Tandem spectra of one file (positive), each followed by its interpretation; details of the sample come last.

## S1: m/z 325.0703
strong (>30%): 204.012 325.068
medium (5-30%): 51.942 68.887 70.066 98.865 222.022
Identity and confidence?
Fragments with one fitting formula: 70.066 C4H8N+. Formula: undetermined. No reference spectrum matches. Observed at 20.6 min.

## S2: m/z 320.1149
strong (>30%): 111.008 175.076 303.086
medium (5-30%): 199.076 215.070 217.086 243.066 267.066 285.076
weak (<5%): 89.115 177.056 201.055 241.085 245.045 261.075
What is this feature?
Formula: undetermined. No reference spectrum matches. Observed at 20.6 min.

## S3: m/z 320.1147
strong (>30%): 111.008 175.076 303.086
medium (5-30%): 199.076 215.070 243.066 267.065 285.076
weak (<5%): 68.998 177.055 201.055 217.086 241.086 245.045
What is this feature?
Formula: undetermined. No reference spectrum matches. Observed at 20.7 min.

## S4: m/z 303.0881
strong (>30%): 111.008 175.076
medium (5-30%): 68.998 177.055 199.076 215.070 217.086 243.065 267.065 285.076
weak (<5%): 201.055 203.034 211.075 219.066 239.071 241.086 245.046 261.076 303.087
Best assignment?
Formula: undetermined. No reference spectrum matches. Observed at 20.7 min.

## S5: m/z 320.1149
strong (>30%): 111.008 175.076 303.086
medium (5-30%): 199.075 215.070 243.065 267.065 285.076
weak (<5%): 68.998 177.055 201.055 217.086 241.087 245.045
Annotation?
Formula: undetermined. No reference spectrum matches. Observed at 20.7 min.

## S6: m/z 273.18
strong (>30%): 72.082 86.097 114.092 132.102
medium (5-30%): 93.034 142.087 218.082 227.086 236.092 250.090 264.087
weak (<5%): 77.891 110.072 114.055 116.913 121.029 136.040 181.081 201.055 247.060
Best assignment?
Fragments with one fitting formula: 86.097 C5H12N+, 72.082 C4H10N+. Formula: undetermined. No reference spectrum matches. Observed at 20.6 min.

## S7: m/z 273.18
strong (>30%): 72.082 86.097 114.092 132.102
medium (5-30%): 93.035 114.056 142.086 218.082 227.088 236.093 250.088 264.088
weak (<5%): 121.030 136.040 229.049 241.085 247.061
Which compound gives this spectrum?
Fragments with one fitting formula: 114.056 C5H8NO2+, 86.097 C5H12N+, 72.082 C4H10N+. Formula: undetermined. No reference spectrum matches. Observed at 20.6 min.

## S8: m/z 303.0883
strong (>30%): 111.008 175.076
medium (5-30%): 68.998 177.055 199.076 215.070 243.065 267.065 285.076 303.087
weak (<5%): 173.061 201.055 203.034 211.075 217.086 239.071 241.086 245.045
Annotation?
Formula: undetermined. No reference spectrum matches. Observed at 20.7 min.

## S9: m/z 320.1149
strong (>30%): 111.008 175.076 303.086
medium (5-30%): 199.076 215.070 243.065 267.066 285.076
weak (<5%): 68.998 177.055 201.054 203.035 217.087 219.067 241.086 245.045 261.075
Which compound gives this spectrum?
Formula: undetermined. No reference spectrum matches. Observed at 20.6 min.

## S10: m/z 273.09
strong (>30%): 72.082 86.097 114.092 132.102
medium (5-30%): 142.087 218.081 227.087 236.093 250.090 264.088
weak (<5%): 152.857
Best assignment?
Fragments with one fitting formula: 86.097 C5H12N+, 72.082 C4H10N+. Formula: undetermined. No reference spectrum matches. Observed at 20.7 min.

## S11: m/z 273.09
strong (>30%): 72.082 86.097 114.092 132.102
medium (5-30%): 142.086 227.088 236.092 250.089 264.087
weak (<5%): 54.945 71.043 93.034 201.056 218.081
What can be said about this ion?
Fragments with one fitting formula: 86.097 C5H12N+, 72.082 C4H10N+. Formula: undetermined. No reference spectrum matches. Observed at 20.6 min.

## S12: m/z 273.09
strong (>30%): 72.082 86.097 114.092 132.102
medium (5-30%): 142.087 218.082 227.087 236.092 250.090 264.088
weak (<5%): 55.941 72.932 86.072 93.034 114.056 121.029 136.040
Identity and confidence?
Fragments with one fitting formula: 86.097 C5H12N+, 72.082 C4H10N+. Formula: undetermined. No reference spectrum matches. Observed at 20.6 min.

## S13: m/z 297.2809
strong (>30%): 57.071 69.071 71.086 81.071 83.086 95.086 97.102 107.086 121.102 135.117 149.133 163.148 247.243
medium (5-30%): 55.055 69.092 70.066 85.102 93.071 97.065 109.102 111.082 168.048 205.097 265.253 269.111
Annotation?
Fragments with one fitting formula: 97.102 C7H13+, 95.086 C7H11+, 93.071 C7H9+, 85.102 C6H13+, 83.086 C6H11+, 81.071 C6H9+, 71.086 C5H11+, 70.066 C4H8N+, 69.071 C5H9+, 57.071 C4H9+, 55.055 C4H7+. Formula: undetermined. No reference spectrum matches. Observed at 20.6 min.

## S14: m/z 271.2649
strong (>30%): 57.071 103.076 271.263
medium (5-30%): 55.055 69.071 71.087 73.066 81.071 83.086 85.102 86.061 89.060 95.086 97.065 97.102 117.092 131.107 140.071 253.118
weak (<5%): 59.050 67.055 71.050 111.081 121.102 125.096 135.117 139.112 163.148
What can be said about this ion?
Fragments with one fitting formula: 97.102 C7H13+, 89.060 C4H9O2+, 85.102 C6H13+, 83.086 C6H11+, 71.087 C5H11+, 69.071 C5H9+, 67.055 C5H7+, 59.050 C3H7O+, 57.071 C4H9+, 55.055 C4H7+. Formula: undetermined. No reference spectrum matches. Observed at 20.7 min.

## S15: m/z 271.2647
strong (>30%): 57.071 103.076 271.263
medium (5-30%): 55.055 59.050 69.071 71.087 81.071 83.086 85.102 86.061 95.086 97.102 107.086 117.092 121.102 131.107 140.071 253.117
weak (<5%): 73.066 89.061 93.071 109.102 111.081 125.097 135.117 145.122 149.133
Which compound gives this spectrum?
Fragments with one fitting formula: 97.102 C7H13+, 89.061 C4H9O2+, 85.102 C6H13+, 83.086 C6H11+, 71.087 C5H11+, 69.071 C5H9+, 59.050 C3H7O+, 57.071 C4H9+, 55.055 C4H7+. Formula: undetermined. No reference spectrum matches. Observed at 20.7 min.

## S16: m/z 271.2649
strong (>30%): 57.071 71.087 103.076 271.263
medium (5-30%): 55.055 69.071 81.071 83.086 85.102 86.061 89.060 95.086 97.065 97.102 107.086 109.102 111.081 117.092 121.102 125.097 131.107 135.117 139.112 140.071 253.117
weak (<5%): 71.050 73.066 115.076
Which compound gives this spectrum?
Fragments with one fitting formula: 97.102 C7H13+, 89.060 C4H9O2+, 85.102 C6H13+, 83.086 C6H11+, 71.087 C5H11+, 69.071 C5H9+, 57.071 C4H9+, 55.055 C4H7+. Formula: undetermined. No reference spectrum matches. Observed at 20.6 min.

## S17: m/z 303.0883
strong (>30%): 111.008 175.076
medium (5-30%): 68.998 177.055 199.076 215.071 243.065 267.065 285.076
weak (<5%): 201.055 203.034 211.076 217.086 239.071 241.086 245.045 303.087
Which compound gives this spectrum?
Formula: undetermined. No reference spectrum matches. Observed at 20.7 min.

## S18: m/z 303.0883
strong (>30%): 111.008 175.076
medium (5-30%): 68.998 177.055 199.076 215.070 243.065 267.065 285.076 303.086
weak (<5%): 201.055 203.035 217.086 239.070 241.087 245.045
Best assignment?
Formula: undetermined. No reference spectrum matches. Observed at 20.6 min.

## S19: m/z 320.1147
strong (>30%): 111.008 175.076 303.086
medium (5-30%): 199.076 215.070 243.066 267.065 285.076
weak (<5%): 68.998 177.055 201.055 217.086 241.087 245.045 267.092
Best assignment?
Formula: undetermined. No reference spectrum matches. Observed at 20.7 min.

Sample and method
Organism: Streptomyces coelicolor
Mass spectrometer: Diones UltiMate 3000
Preparation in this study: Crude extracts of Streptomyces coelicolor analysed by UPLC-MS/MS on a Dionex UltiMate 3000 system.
Project: Streptomyces data August 2019
MassIVE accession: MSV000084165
